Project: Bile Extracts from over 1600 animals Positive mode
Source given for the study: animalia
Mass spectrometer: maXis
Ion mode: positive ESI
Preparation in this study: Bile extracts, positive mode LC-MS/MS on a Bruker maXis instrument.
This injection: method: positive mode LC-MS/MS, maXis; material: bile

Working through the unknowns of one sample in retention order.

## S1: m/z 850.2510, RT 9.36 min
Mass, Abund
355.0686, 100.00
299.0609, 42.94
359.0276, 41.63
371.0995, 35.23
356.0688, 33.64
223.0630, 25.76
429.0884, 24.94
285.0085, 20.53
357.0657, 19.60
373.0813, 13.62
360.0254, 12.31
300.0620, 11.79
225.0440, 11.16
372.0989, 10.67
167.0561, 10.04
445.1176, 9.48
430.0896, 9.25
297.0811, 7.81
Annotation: Reads as siloxane background ion. (p = 0.95)

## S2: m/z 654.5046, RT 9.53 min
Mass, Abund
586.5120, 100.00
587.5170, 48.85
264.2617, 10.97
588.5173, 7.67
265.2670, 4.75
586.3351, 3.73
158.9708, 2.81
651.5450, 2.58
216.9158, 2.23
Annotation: Reads as inorganic or metal-containing ion. (p = 0.80)

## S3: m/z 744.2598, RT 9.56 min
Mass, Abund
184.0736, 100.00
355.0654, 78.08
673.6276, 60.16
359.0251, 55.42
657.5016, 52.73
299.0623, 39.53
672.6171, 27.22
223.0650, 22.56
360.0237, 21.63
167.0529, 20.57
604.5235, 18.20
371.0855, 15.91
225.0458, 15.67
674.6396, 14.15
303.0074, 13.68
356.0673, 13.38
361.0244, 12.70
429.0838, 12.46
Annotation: Reads as siloxane background ion. A better scan would help confirm this. (p = 0.91)

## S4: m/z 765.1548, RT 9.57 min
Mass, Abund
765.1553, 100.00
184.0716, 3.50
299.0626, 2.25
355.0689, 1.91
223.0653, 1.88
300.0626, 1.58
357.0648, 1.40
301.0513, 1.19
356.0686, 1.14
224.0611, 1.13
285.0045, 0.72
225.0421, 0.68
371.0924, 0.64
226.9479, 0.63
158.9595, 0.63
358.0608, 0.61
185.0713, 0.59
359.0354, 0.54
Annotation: Reads as siloxane background ion. (p = 0.95)

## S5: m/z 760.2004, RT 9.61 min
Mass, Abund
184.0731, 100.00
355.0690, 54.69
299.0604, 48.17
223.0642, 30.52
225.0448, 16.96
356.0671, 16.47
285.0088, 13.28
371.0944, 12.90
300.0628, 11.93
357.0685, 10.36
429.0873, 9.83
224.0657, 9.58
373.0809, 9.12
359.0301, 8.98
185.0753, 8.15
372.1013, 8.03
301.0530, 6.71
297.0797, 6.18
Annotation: Reads as siloxane background ion. (p = 0.95)

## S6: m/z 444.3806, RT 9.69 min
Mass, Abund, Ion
444.3833, 100.00, C29H50NO2+ (precursor)
178.0858, 58.79, C10H12NO2+
179.0929, 8.88, 
200.8958, 3.89, 
426.3326, 3.80, 
179.0417, 3.47, 
328.3139, 3.47, 
174.0563, 3.37, 
402.1825, 3.28, 
Annotation: Best ion formula, uncertain: C29H50NO2+. A better scan would help confirm this. (p = 0.70).
Candidates for C29H49NO2 [M+H]+, with the chance of each: Cc1c(C)c2c(c(C)c1N=O)CCC(C)(CCCC(C)CCCC(C)CCCC(C)C)O2, p=0.30 | none of these, p=0.70

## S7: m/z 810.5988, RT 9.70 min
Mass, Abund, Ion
146.9807, 100.00, 
184.0720, 96.04, C5H15NO4P+
672.6285, 59.67, C44H82NO3+ (loss of C2H3O5P)
810.5930, 29.66, C46H85NO8P+ (precursor)
627.5280, 26.95, 
673.6241, 24.26, 
625.5079, 22.80, 
751.5353, 18.52, 
808.5770, 17.68, 
751.5073, 17.31, 
752.5191, 17.24, C42H75NO8P+ (loss of C4H10)
674.6456, 17.19, C44H84NO3+ (loss of C2HO5P)
628.5346, 14.21, 
605.5310, 12.43, 
185.0721, 11.18, 
749.4831, 10.89, 
606.5516, 9.92, C35H77NO4P+
626.5212, 8.92, 
Annotation: Best ion formula, uncertain: C46H85NO8P+. (p = 0.76)

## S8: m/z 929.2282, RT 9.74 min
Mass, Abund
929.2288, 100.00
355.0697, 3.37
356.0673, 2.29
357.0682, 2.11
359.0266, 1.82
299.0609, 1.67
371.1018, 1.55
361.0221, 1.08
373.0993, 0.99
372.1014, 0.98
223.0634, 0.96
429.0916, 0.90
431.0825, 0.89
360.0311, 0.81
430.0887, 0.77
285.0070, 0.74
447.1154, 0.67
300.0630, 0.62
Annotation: Reads as siloxane background ion. (p = 0.95)

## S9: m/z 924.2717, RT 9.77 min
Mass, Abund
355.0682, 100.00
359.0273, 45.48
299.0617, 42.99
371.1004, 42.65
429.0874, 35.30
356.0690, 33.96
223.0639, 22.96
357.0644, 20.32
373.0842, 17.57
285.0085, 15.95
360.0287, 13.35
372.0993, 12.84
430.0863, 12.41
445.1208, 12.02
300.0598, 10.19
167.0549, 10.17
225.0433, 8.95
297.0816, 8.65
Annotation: Reads as siloxane background ion. (p = 0.95)

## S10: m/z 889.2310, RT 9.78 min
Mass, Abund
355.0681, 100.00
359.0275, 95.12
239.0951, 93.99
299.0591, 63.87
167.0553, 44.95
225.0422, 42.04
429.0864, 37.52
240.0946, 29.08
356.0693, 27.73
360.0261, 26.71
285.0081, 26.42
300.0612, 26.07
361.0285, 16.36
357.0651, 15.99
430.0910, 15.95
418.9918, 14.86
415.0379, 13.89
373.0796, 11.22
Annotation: Reads as siloxane background ion. (p = 0.95)

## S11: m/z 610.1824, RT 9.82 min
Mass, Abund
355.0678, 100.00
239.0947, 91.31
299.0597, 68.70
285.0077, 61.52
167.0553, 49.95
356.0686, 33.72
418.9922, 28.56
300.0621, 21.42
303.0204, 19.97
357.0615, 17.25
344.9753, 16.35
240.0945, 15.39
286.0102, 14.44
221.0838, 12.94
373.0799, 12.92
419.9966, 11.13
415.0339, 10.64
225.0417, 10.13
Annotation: Reads as siloxane background ion. (p = 0.95)

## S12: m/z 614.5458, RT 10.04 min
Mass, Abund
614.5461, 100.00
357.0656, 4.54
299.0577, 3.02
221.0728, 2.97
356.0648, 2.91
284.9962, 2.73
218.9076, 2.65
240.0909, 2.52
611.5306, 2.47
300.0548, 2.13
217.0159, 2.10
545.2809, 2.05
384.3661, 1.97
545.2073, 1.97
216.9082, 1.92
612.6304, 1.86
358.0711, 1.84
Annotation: Best ion formula, uncertain: C38H73NNaO3+. This ion alone may not settle the call.

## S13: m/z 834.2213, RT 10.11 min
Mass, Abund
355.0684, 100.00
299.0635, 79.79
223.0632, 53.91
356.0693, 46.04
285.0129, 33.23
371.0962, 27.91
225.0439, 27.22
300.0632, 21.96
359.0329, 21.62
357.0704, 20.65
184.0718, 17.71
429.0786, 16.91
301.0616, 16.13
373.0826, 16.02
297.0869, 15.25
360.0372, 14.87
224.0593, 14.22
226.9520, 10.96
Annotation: Reads as siloxane background ion. (p = 0.95)

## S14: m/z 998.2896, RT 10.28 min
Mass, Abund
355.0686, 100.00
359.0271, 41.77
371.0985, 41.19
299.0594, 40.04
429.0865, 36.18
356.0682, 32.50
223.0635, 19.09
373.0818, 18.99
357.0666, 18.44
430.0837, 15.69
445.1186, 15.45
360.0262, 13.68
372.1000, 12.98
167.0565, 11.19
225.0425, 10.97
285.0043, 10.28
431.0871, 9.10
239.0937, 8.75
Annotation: Reads as siloxane background ion. (p = 0.95)

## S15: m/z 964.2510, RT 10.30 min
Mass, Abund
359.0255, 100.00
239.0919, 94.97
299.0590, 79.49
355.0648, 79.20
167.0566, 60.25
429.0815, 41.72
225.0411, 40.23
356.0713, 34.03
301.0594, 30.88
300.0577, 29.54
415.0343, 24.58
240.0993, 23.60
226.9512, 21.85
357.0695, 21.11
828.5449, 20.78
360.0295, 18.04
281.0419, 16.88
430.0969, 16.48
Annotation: Reads as siloxane background ion. (p = 0.95)

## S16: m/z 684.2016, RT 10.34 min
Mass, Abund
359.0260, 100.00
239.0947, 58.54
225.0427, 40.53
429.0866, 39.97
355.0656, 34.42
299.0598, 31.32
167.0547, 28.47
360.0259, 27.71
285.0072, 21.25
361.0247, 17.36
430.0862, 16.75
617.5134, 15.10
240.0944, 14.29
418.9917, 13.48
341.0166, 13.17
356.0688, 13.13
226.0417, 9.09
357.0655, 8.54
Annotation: Reads as siloxane background ion. (p = 0.95)

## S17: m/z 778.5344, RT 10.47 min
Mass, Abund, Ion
146.9816, 100.00, C2H5NaO4P+
184.0712, 82.91, 
595.4638, 46.97, 
719.4590, 27.39, C39H69NaO8P+ (loss of C3H9N)
778.5252, 27.25, C42H78NNaO8P+ (precursor)
573.4824, 25.46, 
596.4670, 21.07, 
643.5308, 18.52, 
574.4894, 12.26, 
720.4688, 10.97, 
597.4830, 6.97, 
644.5237, 6.28, 
465.2266, 5.88, 
263.2388, 5.54, C18H31O+
721.4617, 5.20, 
644.4825, 5.10, 
185.0711, 4.95, 
226.9476, 4.87, 
Annotation: Best ion formula, uncertain: C42H78NNaO8P+. (p = 0.87)

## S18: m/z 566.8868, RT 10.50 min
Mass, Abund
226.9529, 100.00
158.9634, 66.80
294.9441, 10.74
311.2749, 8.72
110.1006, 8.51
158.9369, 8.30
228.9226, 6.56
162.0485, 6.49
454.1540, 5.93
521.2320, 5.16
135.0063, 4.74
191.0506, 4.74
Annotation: Reads as inorganic or metal-containing ion. (p = 0.80)

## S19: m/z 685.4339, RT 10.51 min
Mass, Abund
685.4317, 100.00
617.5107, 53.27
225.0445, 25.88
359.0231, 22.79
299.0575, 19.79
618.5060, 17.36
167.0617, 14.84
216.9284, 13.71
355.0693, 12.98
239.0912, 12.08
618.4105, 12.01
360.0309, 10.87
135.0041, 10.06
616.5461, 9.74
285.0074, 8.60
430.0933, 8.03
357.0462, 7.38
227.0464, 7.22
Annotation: Reads as siloxane background ion. A better scan would help confirm this. (p = 0.92)

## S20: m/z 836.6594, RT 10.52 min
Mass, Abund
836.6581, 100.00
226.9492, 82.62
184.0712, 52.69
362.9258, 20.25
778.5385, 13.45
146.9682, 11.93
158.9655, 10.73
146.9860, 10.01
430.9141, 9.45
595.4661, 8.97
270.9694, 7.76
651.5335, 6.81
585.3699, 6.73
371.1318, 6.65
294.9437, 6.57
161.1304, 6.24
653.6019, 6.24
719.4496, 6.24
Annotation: Best ion formula, uncertain: C49H91NO7P+. A better scan would help confirm this.

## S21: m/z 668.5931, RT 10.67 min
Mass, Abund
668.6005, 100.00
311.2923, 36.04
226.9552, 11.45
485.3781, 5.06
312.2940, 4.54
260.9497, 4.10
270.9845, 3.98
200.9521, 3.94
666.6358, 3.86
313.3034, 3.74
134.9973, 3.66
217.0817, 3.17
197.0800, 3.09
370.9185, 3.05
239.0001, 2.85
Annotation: Best ion formula, uncertain: C44H78NO3+. A better scan would help confirm this.

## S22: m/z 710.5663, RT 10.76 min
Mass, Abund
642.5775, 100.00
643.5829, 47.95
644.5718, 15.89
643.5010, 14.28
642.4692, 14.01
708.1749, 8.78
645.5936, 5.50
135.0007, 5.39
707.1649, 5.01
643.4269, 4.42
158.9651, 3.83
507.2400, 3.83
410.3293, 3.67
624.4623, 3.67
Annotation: Best ion formula, uncertain: C43H77NNaO5+. This ion alone may not settle the call. (p = 0.54)

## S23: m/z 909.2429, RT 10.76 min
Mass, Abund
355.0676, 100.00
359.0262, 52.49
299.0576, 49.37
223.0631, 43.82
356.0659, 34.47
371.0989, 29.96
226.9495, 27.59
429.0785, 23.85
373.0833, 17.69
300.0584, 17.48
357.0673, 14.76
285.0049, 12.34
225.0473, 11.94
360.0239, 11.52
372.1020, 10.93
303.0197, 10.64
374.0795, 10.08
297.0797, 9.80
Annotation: Reads as siloxane background ion. (p = 0.95)

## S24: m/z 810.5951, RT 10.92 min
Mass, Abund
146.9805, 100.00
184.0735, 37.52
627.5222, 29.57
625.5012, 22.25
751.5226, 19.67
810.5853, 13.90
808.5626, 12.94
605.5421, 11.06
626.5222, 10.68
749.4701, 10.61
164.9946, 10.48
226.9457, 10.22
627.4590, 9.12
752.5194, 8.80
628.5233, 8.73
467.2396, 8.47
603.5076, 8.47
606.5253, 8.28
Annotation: Best ion formula, uncertain: C46H85NO8P+.

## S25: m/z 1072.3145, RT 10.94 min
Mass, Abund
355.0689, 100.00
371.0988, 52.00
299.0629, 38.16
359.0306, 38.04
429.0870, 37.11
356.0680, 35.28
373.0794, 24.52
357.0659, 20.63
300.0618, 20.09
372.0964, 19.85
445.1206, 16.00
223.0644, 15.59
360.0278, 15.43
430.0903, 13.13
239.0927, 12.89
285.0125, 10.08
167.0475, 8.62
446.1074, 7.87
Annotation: Reads as siloxane background ion. (p = 0.95)
